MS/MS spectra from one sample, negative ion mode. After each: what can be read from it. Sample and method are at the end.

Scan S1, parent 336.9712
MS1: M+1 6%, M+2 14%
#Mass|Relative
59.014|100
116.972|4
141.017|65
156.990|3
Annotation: Likely salt cluster ion: C8H12O8NaK2-. RT = 435 s Energy setting: 35.

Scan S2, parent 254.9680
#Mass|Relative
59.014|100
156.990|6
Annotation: Likely salt cluster ion: C4H9O8PK-. The spectrum may be mixed. RT = 436 s Energy setting: 35.

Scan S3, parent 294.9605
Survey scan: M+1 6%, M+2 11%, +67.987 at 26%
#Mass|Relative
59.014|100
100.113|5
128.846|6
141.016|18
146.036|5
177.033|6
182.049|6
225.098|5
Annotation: Likely salt cluster ion: C4H10O9PNaK-. A better scan would help confirm this. RT = 436 s Energy setting: 35.

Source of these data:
Species: Vibrio cholerae
Mass spectrometer: Thermo Fusion Orbitrap
Method: hilic neg
Strain: N16961 background
Material: bacterial cells
This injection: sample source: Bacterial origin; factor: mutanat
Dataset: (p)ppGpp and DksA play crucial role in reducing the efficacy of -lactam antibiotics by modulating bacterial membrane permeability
